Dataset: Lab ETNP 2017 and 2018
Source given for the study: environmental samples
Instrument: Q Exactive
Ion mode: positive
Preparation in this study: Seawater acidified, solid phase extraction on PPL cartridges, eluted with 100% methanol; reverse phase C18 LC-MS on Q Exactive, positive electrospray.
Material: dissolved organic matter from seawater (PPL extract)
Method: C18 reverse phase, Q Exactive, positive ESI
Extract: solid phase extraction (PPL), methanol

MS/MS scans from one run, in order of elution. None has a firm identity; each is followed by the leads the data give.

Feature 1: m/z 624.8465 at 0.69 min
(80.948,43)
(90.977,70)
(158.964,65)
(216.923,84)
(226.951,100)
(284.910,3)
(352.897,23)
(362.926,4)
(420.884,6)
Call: Likely inorganic or metal-containing ion.

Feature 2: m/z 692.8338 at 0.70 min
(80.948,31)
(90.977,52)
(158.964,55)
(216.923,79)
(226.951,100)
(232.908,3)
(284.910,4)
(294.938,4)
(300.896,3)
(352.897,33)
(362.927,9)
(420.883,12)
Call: Likely inorganic or metal-containing ion.

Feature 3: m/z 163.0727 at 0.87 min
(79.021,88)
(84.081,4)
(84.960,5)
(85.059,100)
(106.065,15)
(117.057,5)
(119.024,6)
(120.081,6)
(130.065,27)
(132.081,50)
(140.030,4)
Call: By mass alone: 106.065 C7H8N+. No confident formula. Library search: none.

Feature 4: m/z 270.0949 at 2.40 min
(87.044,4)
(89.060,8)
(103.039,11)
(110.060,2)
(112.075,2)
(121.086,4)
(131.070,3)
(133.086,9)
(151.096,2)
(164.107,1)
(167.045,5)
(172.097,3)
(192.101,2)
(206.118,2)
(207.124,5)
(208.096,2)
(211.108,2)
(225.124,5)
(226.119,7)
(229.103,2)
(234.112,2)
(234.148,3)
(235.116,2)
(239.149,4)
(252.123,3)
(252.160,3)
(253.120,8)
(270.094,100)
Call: By mass alone: 133.086 C6H13O3+, 103.039 C4H7O3+, 89.060 C4H9O2+. No confident formula. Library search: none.

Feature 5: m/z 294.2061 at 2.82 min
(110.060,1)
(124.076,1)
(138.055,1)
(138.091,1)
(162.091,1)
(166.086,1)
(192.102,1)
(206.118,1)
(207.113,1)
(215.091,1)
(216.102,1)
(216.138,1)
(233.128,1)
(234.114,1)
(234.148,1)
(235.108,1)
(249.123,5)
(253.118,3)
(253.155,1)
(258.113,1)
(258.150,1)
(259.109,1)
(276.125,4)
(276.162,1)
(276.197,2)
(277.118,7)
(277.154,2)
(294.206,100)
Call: Mass differences fit H2O to 276.197. Ion formula probably C17H28NO3+.

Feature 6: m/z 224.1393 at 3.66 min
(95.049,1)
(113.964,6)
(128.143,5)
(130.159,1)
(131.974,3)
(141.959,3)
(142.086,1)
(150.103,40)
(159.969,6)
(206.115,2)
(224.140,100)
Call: By mass alone: 150.103 C8H12N3+, 128.143 C8H18N+. Formula candidates: C11H18N3O2+ (score 0.31, explains 41%). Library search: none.

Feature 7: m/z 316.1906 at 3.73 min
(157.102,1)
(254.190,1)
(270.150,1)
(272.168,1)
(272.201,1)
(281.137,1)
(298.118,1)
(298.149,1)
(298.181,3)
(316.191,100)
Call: Mass differences fit H2O to 298.181, CO2 to 272.201, C2H6O to 270.150. Tentatively Mitiglinide, O=C(O)C(CC(=O)N1CC2CCCCC2C1)Cc1ccccc1 (C19H25NO3, [M+H]+).
Structure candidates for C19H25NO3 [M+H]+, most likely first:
Mitiglinide, O=C(O)C(CC(=O)N1CC2CCCCC2C1)Cc1ccccc1 (0.53)
none of these (0.47)

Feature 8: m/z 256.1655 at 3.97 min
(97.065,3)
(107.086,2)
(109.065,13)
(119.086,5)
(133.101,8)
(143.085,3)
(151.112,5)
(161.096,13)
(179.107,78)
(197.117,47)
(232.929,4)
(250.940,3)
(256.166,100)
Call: Ion formula probably C12H22N3O3+.

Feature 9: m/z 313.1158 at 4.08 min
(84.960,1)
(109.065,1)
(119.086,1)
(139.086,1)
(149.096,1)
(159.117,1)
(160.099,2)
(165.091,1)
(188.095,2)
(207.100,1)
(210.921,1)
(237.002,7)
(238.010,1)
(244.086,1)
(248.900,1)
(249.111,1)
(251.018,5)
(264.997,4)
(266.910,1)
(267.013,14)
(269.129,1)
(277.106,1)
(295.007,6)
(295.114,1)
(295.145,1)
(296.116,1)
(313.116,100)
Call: Composition C15H18N2NaO4+; not identified further. Another ion of the same compound would help confirm this.

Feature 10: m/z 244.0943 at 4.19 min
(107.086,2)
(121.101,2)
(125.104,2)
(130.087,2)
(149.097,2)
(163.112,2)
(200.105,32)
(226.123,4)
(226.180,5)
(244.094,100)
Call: Mass differences fit CO2 to 200.105. Ion C12H15NNaO3+, likely [M+Na]+ of C12H15NO3; structure open.

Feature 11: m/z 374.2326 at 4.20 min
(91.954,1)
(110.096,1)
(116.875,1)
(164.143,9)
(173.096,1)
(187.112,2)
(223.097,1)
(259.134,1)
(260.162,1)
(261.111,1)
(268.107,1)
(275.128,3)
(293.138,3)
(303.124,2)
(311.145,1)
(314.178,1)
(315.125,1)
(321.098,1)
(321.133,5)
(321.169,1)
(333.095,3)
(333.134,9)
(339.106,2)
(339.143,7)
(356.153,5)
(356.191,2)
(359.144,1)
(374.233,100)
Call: Ion formula probably C22H32NO4+. Another ion of the same compound would help confirm this.

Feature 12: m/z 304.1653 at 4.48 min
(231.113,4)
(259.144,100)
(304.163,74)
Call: Mass differences fit CH3NO to 259.144. Formula candidates: C16H22N3O3+ (score 0.73, explains 60%). The first would be C16H21N3O3 as [M+H]+. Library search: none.

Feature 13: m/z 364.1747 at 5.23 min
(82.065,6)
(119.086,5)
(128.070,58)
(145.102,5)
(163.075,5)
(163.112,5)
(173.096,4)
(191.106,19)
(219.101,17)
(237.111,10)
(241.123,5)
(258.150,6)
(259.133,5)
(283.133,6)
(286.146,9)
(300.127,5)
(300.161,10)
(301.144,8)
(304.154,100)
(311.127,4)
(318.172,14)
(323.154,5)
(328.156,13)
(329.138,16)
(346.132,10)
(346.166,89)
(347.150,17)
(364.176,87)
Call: Mass differences fit H2O + NH3 to 329.138, C2H4O2 to 304.154. Ion C19H26NO6+, likely [M+H]+ of C19H25NO6; structure open.

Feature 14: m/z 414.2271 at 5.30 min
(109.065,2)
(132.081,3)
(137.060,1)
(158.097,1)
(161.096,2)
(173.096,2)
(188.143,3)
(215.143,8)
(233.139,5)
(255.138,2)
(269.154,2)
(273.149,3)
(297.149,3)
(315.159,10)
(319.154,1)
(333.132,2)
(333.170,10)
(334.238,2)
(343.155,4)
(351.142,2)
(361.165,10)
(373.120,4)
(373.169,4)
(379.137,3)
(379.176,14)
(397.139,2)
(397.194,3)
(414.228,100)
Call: By mass alone: 158.097 C11H12N+, 132.081 C9H10N+, 109.065 C7H9O+. No confident formula. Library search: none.

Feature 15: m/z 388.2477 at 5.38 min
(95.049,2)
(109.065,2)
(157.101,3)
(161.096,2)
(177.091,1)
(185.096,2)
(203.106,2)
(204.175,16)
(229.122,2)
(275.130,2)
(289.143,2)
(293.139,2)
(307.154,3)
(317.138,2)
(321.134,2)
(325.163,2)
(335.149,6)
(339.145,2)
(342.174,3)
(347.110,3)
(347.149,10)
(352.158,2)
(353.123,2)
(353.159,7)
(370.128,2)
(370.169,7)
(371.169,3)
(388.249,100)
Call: Ion formula probably C23H34NO4+.

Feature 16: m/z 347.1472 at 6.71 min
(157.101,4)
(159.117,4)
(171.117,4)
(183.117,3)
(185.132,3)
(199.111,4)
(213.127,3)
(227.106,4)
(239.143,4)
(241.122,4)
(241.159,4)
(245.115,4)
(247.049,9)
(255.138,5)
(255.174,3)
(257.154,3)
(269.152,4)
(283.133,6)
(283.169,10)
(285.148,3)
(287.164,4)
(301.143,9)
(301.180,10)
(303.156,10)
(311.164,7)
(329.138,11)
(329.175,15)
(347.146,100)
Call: Mass differences fit H2O to 329.138. By mass alone: 171.117 C13H15+, 159.117 C12H15+, 157.101 C12H13+. No confident formula. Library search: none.

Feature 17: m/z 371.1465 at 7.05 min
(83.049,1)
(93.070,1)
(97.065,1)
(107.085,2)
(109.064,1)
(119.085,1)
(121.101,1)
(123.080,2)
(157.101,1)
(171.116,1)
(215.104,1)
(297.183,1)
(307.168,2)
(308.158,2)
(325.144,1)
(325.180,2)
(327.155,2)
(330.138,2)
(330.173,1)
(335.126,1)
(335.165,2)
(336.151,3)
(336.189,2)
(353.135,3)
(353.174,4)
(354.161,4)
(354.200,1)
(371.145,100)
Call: Mass differences fit H2O to 353.135, 2 H2O to 335.126. Composition C19H24NaO6+; not identified further.

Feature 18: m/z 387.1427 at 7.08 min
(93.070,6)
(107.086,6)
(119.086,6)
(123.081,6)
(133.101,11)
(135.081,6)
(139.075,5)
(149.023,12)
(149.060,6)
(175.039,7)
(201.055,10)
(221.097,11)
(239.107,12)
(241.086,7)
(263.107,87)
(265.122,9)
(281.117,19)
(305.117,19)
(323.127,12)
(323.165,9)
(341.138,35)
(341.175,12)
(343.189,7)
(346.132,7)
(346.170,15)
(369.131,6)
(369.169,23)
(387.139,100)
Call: Mass differences fit CH2O2 to 341.138, CH2O2 + H2O to 323.127. By mass alone: 133.101 C10H13+, 119.086 C9H11+, 107.086 C8H11+. Formula candidates: C21H23O7+ (score 0.80, explains 72%). The first would be C21H22O7 as [M+H]+. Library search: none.

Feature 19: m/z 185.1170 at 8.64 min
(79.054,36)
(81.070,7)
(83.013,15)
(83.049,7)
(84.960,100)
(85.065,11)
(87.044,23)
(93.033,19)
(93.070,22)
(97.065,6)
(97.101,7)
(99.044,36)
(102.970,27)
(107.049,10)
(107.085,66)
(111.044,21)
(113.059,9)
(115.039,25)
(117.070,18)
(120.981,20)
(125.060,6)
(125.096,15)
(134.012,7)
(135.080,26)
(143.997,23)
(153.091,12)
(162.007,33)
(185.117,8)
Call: Mass differences fit CH4O to 153.091, C2H4O2 to 125.096. Ion C10H17O3+, likely [M+H]+ of C10H16O3; structure open.
